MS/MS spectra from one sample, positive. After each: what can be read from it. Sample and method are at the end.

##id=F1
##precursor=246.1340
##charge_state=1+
188.0710=999
146.0606=505 C9H8NO+
246.1333=294 C11H20NO5+ (precursor)
127.0397=197 C6H7O3+
107.0500=192 C7H7O+
205.0975=191
81.0343=173 C5H5O+
189.0750=150
118.0659=147 C8H8N+
109.0293=146 C6H5O2+
85.0293=136 C4H5O2+
97.0292=134 C5H5O2+
228.1028=118
84.0815=117 C5H10N+
202.1345=104
69.0342=103 C4H5O+
121.0652=97 C8H9O+
81.0454=95
Call: Best ion formula, uncertain: C11H20NO5+. Eluted at 163 s.

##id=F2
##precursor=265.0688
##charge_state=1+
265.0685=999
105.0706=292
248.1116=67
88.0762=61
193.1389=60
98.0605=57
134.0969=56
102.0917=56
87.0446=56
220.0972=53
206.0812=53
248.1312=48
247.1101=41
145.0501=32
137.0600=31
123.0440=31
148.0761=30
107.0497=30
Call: The ion is C11H14NaO6+. Another ion of the same compound would help confirm this. Eluted at 164 s.

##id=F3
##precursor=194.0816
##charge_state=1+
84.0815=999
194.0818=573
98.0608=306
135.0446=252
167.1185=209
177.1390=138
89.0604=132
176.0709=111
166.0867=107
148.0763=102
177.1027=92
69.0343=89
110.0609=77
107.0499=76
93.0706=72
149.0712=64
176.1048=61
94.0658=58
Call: The ion is C10H12NO3+. May be an in-source fragment. Eluted at 164 s.

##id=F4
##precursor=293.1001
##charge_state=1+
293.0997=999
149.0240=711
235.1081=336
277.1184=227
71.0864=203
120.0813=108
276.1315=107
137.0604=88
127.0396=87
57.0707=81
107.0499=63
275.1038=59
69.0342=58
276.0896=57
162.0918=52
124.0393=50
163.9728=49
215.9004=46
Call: Small ions: 162.0918 C10H12NO+, 137.0604 C8H9O2+, 127.0396 C6H7O3+, 120.0813 C8H10N+, 107.0499 C7H7O+, 69.0342 C4H5O+. Possible markers: 120.0813 (phenylalanine immonium). Eluted at 164 s.

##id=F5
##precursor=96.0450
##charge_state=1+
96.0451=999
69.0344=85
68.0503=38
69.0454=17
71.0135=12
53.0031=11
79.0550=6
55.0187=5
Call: Neutral losses: HCN to 69.0344, CO to 68.0503. Eluted at 165 s.

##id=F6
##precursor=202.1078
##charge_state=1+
202.1077=999 C9H16NO4+ (precursor)
70.0660=969 C4H8N+
160.0758=309
112.0874=301
184.1335=263
97.0292=247 C5H5O2+
125.0240=232 C6H5O3+ (loss of C3H11NO)
107.0498=223 C7H7O+ (loss of C2H9NO3)
60.0817=193 C3H10N+
95.0499=180 C6H7O+
157.0762=179
175.0875=148
184.0068=123
156.1020=121 C8H14NO2+ (loss of CH2O2)
81.0341=117 C5H5O+
69.0342=117 C4H5O+
84.0815=117 C5H10N+
86.0969=112 C5H12N+
Call: Ion C9H16NO4+, likely [M+H]+ of C9H15NO4; structure open. Eluted at 165 s.

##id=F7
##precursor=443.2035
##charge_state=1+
443.2040=999 C20H31N2O9+ (precursor)
281.1505=530 C14H21N2O4+
147.0921=364 C9H11N2+
282.1539=125
85.0292=74 C4H5O2+
69.0344=57 C4H5O+
148.0956=46
97.0290=33 C5H5O2+
127.0396=31 C6H7O3+
247.1187=29 C11H19O6+
99.0446=24 C5H7O2+
86.0972=23 C5H12N+
109.0290=22 C6H5O2+
Call: Best ion formula, uncertain: C20H31N2O9+. Eluted at 166 s.

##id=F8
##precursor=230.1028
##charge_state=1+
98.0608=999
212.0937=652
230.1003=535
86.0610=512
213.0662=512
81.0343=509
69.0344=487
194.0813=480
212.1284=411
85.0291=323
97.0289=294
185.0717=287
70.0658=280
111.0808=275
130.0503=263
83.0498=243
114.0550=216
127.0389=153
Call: Neutral losses: H2O to 212.0937, 2 H2O to 194.0813, C5H8O4 to 98.0608. Small ions: 130.0503 C5H8NO3+, 111.0808 C7H11O+, 98.0608 C5H8NO+, 97.0289 C5H5O2+, 85.0291 C4H5O2+, 83.0498 C5H7O+, 81.0343 C5H5O+, 70.0658 C4H8N+. Possible markers: 70.0658 (proline immonium). Eluted at 166 s.

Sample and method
Organism or sample type: Cyrtopodium glutiniferum
Acquired on: Q Exactive Plus
Preparation in this study: Orchid extracts analysed on a Q Exactive Plus mass spectrometer.
Data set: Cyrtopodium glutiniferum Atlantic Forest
